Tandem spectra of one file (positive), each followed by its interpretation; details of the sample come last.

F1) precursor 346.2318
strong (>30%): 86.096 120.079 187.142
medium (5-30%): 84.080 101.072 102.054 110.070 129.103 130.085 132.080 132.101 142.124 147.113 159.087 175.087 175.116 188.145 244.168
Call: [M+H]+ of C16H31N3O5; a weak lead is Thr-Leu-Ile, CCC(C)C(NC(=O)C(CC(C)C)NC(=O)C(N)C(C)O)C(=O)O or something close to it. Confidence 0.52. RT = 173 s.
Peak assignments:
- 84.080 C5H10N+
- 86.096 C5H12N+
- 102.054 C4H8NO2+
- 110.070 C5H8N3+
- 130.085 C6H12NO2+
- 132.080 C9H10N+
- 132.101 C6H14NO2+
- 147.113 C6H15N2O2+
- 187.142 C9H19N2O2+
Ranked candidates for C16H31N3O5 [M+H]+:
- Thr-Ile-Ile, CCC(C)C(NC(=O)C(NC(=O)C(N)C(C)O)C(C)CC)C(=O)O 18%
- Thr-Leu-Ile, CCC(C)C(NC(=O)C(CC(C)C)NC(=O)C(N)C(C)O)C(=O)O 5%
- Thr-Ile-Leu, CCC(C)C(NC(=O)C(N)C(C)O)C(=O)NC(CC(C)C)C(=O)O 4%
- something else 73%

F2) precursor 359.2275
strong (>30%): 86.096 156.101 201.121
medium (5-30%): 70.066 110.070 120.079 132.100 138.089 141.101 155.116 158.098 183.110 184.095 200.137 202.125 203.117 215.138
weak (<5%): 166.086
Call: [M+H]+ of C16H30N4O5; a weak lead is Asn-Ile-Leu, CCC(C)C(NC(=O)C(N)CC(N)=O)C(=O)NC(CC(C)C)C(=O)O or something close to it. Confidence 0.51. RT = 186 s.
Peak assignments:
- 70.066 C4H8N+
- 86.096 C5H12N+
- 110.070 C5H8N3+
- 132.100 C6H14NO2+
- 138.089 C8H12NO+
- 141.101 C7H13N2O+
- 155.116 C8H15N2O+
- 156.101 C8H14NO2+
- 166.086 C9H12NO2+
- 183.110 C9H15N2O2+
- 184.095 C9H14NO3+
- 200.137 C9H18N3O2+
- 201.121 C9H17N2O3+
- 215.138 C10H19N2O3+

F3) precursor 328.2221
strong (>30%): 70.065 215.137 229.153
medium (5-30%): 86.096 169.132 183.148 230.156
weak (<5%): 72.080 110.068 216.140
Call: [M+H]+ of C16H29N3O4; a weak lead is CCC(C)C(NC(=O)C1CCCN1C(=O)C(N)C(C)C)C(=O)O or something close to it. Confidence 0.52. RT = 158 s.
Peak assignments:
- 70.065 C4H8N+
- 86.096 C5H12N+
- 169.132 C9H17N2O+
- 183.148 C10H19N2O+
- 215.137 C10H19N2O3+
- 229.153 C11H21N2O3+
Ranked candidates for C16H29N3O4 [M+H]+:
- CCC(C)C(NC(=O)C1CCCN1C(=O)C(N)C(C)C)C(=O)O 32%
- Diprotin B, CC(C)CC(NC(=O)C1CCCN1C(=O)C(N)C(C)C)C(=O)O 21%
- Ile-Pro-Val, CCC(C)C(N)C(=O)N1CCCC1C(=O)NC(C(=O)O)C(C)C 4%
- something else 43%

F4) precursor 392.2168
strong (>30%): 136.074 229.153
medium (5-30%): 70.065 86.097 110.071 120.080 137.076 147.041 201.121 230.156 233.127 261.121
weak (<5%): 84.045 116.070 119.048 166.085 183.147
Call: [M+H]+ of C20H29N3O5; a weak lead is Tyr-Pro-Ile, CCC(C)C(NC(=O)C1CCCN1C(=O)C(N)Cc1ccc(O)cc1)C(=O)O or something close to it. Confidence 0.52. RT = 176 s.
Peak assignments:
- 70.065 C4H8N+
- 86.097 C5H12N+
- 110.071 C5H8N3+
- 183.147 C10H19N2O+
- 201.121 C9H17N2O3+
- 229.153 C11H21N2O3+
- 233.127 C13H17N2O2+
- 261.121 C14H17N2O3+
Ranked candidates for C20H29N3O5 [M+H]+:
- Tyr-Pro-Ile, CCC(C)C(NC(=O)C1CCCN1C(=O)C(N)Cc1ccc(O)cc1)C(=O)O 11%
- something else 89%

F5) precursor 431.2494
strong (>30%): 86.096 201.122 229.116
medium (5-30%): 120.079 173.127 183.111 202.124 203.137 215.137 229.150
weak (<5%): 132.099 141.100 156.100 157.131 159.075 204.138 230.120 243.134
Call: Ion C19H35N4O7+, likely [M+H]+ of C19H34N4O7; structure open. Confidence 0.88. RT = 178 s.
Peak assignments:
- 86.096 C5H12N+
- 141.100 C7H13N2O+
- 157.131 C8H17N2O+
- 173.127 C8H17N2O2+
- 183.111 C9H15N2O2+
- 201.122 C9H17N2O3+
- 203.137 C9H19N2O3+
- 215.137 C10H19N2O3+
- 229.116 C10H17N2O4+

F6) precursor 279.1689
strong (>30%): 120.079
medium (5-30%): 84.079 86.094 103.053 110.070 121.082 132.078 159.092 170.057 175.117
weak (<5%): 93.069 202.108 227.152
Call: [M+H]+ of C15H22N2O3; a weak lead is 2-[[(2S)-2-amino-3-phenylpropanoyl]amino]hexanoic acid, CCCCC(NC(=O)C(N)Cc1ccccc1)C(=O)O or something close to it. Class: Carboxylic acids and derivatives. Confidence 0.52. RT = 185 s.
Peak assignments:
- 84.079 C5H10N+
- 93.069 C7H9+
- 103.053 C8H7+
- 132.078 C9H10N+

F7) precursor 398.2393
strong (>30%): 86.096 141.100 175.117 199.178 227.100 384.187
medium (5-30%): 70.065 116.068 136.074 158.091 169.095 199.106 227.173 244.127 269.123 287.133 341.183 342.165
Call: Small ions: 116.068 C5H10NO2+, 86.096 C5H12N+, 70.065 C4H8N+. Formula: undetermined. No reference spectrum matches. RT = 161 s

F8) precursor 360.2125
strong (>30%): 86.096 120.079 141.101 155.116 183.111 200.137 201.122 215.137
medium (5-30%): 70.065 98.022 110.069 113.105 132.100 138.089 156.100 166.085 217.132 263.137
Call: Ion C16H30N3O6+, likely [M+H]+ of C16H29N3O6; structure open. Confidence 0.96. RT = 185 s.
Peak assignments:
- 70.065 C4H8N+
- 86.096 C5H12N+
- 98.022 C4H4NO2+
- 110.069 C5H8N3+
- 113.105 C6H13N2+
- 132.100 C6H14NO2+
- 138.089 C8H12NO+
- 141.101 C7H13N2O+
- 155.116 C8H15N2O+
- 156.100 C8H14NO2+
- 166.085 C9H12NO2+
- 183.111 C9H15N2O2+
- 200.137 C9H18N3O2+
- 201.122 C9H17N2O3+
- 215.137 C10H19N2O3+
- 217.132 C13H17N2O+
- 263.137 C14H19N2O3+
Ranked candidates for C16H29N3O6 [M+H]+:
- Asp-Leu-Leu, CC(C)CC(NC(=O)C(CC(C)C)NC(=O)C(N)CC(=O)O)C(=O)O 6%
- Asp-Ile-Leu, CCC(C)C(NC(=O)C(N)CC(=O)O)C(=O)NC(CC(C)C)C(=O)O 4%
- Asp-Ile-Ile, CCC(C)C(NC(=O)C(NC(=O)C(N)CC(=O)O)C(C)CC)C(=O)O 4%
- Asp-Leu-Ile, CCC(C)C(NC(=O)C(CC(C)C)NC(=O)C(N)CC(=O)O)C(=O)O 3%
- something else 83%

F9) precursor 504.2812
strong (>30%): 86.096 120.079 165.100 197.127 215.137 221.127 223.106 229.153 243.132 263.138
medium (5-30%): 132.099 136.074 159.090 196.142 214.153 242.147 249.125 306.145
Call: Ion C25H38N5O6+, likely [M+H]+ of C25H37N5O6; structure open. A better scan would help confirm this. Confidence 0.93. RT = 196 s.
Peak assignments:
- 86.096 C5H12N+
- 159.090 C10H11N2+
- 165.100 C9H13N2O+
- 196.142 C10H18N3O+
- 197.127 C10H17N2O2+
- 214.153 C10H20N3O2+
- 215.137 C10H19N2O3+
- 221.127 C12H17N2O2+
- 223.106 C11H15N2O3+
- 229.153 C11H21N2O3+
- 242.147 C11H20N3O3+
- 243.132 C11H19N2O4+
- 249.125 C18H17O+
- 306.145 C15H20N3O4+

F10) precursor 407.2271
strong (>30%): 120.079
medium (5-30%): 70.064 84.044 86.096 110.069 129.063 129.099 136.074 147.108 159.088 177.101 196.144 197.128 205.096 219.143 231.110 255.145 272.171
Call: Best ion formula, uncertain: C20H31N4O5+. Confidence 0.57. RT = 188 s.
Peak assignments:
- 70.064 C4H8N+
- 84.044 C4H6NO+
- 86.096 C5H12N+
- 110.069 C5H8N3+
- 177.101 C10H13N2O+
- 197.128 C10H17N2O2+
- 205.096 C11H13N2O2+
- 219.143 C8H19N4O3+
- 231.110 C13H15N2O2+
Ranked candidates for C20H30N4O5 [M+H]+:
- CC(C)CC(NC(=O)C(Cc1ccccc1)NC(=O)CNC(=O)C(C)N)C(=O)O 5%
- Phe-Gln-Ile, CCC(C)C(NC(=O)C(CCC(N)=O)NC(=O)C(N)Cc1ccccc1)C(=O)O 5%
- Leu-Gln-Phe, CC(C)CC(N)C(=O)NC(CCC(N)=O)C(=O)NC(Cc1ccccc1)C(=O)O 4%
- something else 86%

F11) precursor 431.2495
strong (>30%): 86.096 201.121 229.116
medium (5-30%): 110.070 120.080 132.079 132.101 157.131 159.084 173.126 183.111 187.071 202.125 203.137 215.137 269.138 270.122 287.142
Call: Ion C19H35N4O7+, likely [M+H]+ of C19H34N4O7; structure open. Confidence 0.85. RT = 179 s.
Peak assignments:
- 86.096 C5H12N+
- 110.070 C5H8N3+
- 132.079 C9H10N+
- 132.101 C6H14NO2+
- 157.131 C8H17N2O+
- 173.126 C8H17N2O2+
- 183.111 C9H15N2O2+
- 201.121 C9H17N2O3+
- 203.137 C9H19N2O3+
- 215.137 C10H19N2O3+
- 229.116 C10H17N2O4+
- 269.138 C14H21O5+

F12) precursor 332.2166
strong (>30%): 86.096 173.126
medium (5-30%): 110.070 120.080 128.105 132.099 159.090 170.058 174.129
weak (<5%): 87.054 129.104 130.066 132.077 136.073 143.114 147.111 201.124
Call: [M+H]+ of C15H29N3O5; a weak lead is Ser-Ile-Leu, CCC(C)C(NC(=O)C(N)CO)C(=O)NC(CC(C)C)C(=O)O or something close to it. Confidence 0.50. RT = 181 s.
Peak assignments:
- 86.096 C5H12N+
- 110.070 C5H8N3+
- 128.105 C7H14NO+
- 132.099 C6H14NO2+
- 147.111 C6H15N2O2+
- 159.090 C10H11N2+
- 170.058 C11H8NO+
- 173.126 C8H17N2O2+
Ranked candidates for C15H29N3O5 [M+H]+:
- Ser-Ile-Ile, CCC(C)C(NC(=O)C(NC(=O)C(N)CO)C(C)CC)C(=O)O 16%
- Ser-Ile-Leu, CCC(C)C(NC(=O)C(N)CO)C(=O)NC(CC(C)C)C(=O)O 10%
- Ser-Leu-Leu, CC(C)CC(NC(=O)C(CC(C)C)NC(=O)C(N)CO)C(=O)O 4%
- Ser-Leu-Ile, CCC(C)C(NC(=O)C(CC(C)C)NC(=O)C(N)CO)C(=O)O 4%
- something else 66%

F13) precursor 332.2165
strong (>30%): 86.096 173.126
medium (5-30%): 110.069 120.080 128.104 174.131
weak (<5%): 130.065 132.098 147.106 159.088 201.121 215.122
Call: [M+H]+ of C15H29N3O5; a weak lead is Ser-Ile-Leu, CCC(C)C(NC(=O)C(N)CO)C(=O)NC(CC(C)C)C(=O)O or something close to it. Class: Carboxylic acids and derivatives. Confidence 0.51. RT = 179 s.
Peak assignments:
- 86.096 C5H12N+
- 110.069 C5H8N3+
- 128.104 C7H14NO+
- 173.126 C8H17N2O2+
- 201.121 C9H17N2O3+
Ranked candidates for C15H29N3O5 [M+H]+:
- Ser-Ile-Ile, CCC(C)C(NC(=O)C(NC(=O)C(N)CO)C(C)CC)C(=O)O 16%
- Ser-Ile-Leu, CCC(C)C(NC(=O)C(N)CO)C(=O)NC(CC(C)C)C(=O)O 10%
- Ser-Leu-Leu, CC(C)CC(NC(=O)C(CC(C)C)NC(=O)C(N)CO)C(=O)O 4%
- Ser-Leu-Ile, CCC(C)C(NC(=O)C(CC(C)C)NC(=O)C(N)CO)C(=O)O 4%
- something else 66%

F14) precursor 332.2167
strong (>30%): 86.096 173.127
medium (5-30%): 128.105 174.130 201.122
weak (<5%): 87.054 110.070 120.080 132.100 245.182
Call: [M+H]+ of C15H29N3O5; a weak lead is Ser-Ile-Leu, CCC(C)C(NC(=O)C(N)CO)C(=O)NC(CC(C)C)C(=O)O or something close to it. Confidence 0.51. RT = 185 s.
Peak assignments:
- 86.096 C5H12N+
- 128.105 C7H14NO+
- 132.100 C6H14NO2+
- 173.127 C8H17N2O2+
- 201.122 C9H17N2O3+
Ranked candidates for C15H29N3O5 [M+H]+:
- Ser-Ile-Ile, CCC(C)C(NC(=O)C(NC(=O)C(N)CO)C(C)CC)C(=O)O 16%
- Ser-Ile-Leu, CCC(C)C(NC(=O)C(N)CO)C(=O)NC(CC(C)C)C(=O)O 10%
- Ser-Leu-Leu, CC(C)CC(NC(=O)C(CC(C)C)NC(=O)C(N)CO)C(=O)O 4%
- Ser-Leu-Ile, CCC(C)C(NC(=O)C(CC(C)C)NC(=O)C(N)CO)C(=O)O 4%
- something else 66%

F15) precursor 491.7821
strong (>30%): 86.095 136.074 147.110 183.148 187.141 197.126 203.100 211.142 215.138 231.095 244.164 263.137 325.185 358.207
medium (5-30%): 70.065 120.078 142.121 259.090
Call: Small ions: 147.110 C6H15N2O2+, 86.095 C5H12N+, 70.065 C4H8N+. Formula: undetermined. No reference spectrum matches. RT = 167 s

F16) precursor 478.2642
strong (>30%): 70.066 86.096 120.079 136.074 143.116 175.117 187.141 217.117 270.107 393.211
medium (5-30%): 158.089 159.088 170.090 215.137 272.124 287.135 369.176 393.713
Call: Ion C23H36N5O6+, likely [M+H]+ of C23H35N5O6; structure open. A better scan would help confirm this. Confidence 0.85. RT = 187 s.
Peak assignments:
- 70.066 C4H8N+
- 86.096 C5H12N+
- 143.116 C7H15N2O+
- 170.090 C7H12N3O2+
- 175.117 C6H15N4O2+
- 187.141 C9H19N2O2+
- 215.137 C10H19N2O3+
- 217.117 C9H17N2O4+
- 287.135 C16H19N2O3+
- 393.211 C19H29N4O5+
Ranked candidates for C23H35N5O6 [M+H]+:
- CC(C)CC(NC(=O)C(CCC(N)=O)NC(=O)C(C)NC(=O)C(N)Cc1ccccc1)C(=O)O (in silico) 11%
- something else 89%

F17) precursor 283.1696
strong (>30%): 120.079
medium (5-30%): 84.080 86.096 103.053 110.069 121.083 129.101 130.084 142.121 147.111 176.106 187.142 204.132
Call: Small ions: 103.053 C8H7+, 86.096 C5H12N+, 84.080 C5H10N+. Formula: undetermined. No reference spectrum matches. RT = 163 s

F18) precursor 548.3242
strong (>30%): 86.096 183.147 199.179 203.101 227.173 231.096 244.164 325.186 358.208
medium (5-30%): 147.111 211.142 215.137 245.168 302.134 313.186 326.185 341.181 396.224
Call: Small ions: 86.096 C5H12N+. Formula: undetermined. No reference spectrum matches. RT = 189 s

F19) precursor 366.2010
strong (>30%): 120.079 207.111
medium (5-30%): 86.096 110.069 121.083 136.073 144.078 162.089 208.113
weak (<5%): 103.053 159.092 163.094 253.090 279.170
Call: Ion C18H28N3O5+, likely [M+H]+ of C18H27N3O5; structure open. Class: Polypeptides. Confidence 0.99. RT = 197 s.
Peak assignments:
- 86.096 C5H12N+
- 110.069 C5H8N3+
- 144.078 C10H10N+
- 162.089 C10H12NO+
- 207.111 C11H15N2O2+
Ranked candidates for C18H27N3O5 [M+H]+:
- Ser-Phe-Leu, CC(C)CC(NC(=O)C(Cc1ccccc1)NC(=O)C(N)CO)C(=O)O 23%
- Ser-Phe-Ile, CCC(C)C(NC(=O)C(Cc1ccccc1)NC(=O)C(N)CO)C(=O)O 15%
- something else 62%

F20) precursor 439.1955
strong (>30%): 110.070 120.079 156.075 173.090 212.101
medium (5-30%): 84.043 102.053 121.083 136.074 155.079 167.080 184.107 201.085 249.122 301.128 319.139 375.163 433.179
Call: Small ions: 102.053 C4H8NO2+. Formula: undetermined. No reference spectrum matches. RT = 169 s

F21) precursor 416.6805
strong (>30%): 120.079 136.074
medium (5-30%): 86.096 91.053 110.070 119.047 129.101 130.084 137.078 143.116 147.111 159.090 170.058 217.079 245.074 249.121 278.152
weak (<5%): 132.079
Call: Small ions: 91.053 C7H7+, 86.096 C5H12N+. Formula: undetermined. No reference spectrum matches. RT = 171 s

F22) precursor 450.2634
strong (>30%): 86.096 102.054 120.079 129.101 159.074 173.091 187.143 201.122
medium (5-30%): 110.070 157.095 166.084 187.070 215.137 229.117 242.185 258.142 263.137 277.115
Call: Small ions: 102.054 C4H8NO2+, 86.096 C5H12N+. Formula: undetermined. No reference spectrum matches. RT = 165 s

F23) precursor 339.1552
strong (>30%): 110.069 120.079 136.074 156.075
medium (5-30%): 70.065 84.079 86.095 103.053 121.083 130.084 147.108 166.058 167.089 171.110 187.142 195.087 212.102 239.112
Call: Small ions: 103.053 C8H7+, 86.095 C5H12N+, 84.079 C5H10N+, 70.065 C4H8N+. Formula: undetermined. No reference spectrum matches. RT = 158 s

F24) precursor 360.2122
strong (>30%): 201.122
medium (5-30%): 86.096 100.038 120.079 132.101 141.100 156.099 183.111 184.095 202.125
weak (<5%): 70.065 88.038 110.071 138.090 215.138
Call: [M+H]+ of C16H29N3O6; a weak lead is Asp-Leu-Ile, CCC(C)C(NC(=O)C(CC(C)C)NC(=O)C(N)CC(=O)O)C(=O)O or something close to it. Class: Polypeptides. Confidence 0.51. RT = 191 s.
Peak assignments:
- 86.096 C5H12N+
- 100.038 C4H6NO2+
- 132.101 C6H14NO2+
- 138.090 C8H12NO+
- 141.100 C7H13N2O+
- 156.099 C8H14NO2+
- 183.111 C9H15N2O2+
- 184.095 C9H14NO3+
- 201.122 C9H17N2O3+
Ranked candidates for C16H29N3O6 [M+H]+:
- Asp-Ile-Ile, CCC(C)C(NC(=O)C(NC(=O)C(N)CC(=O)O)C(C)CC)C(=O)O 11%
- Asp-Leu-Ile, CCC(C)C(NC(=O)C(CC(C)C)NC(=O)C(N)CC(=O)O)C(=O)O 8%
- Asp-Leu-Leu, CC(C)CC(NC(=O)C(CC(C)C)NC(=O)C(N)CC(=O)O)C(=O)O 7%
- Asp-Ile-Leu, CCC(C)C(NC(=O)C(N)CC(=O)O)C(=O)NC(CC(C)C)C(=O)O 7%
- something else 67%

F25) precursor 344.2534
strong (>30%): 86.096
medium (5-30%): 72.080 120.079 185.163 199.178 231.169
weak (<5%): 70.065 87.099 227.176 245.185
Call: [M+H]+ of C17H33N3O4; a weak lead is Leu-Ile-Val, CCC(C)C(NC(=O)C(N)CC(C)C)C(=O)NC(C(=O)O)C(C)C or something close to it. Confidence 0.51. RT = 195 s.
Peak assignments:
- 72.080 C4H10N+
- 86.096 C5H12N+
- 185.163 C10H21N2O+
- 199.178 C11H23N2O+
- 231.169 C11H23N2O3+
- 245.185 C12H25N2O3+

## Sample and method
Organism or sample type: Mus musculus
Mass spectrometer: impact
Method: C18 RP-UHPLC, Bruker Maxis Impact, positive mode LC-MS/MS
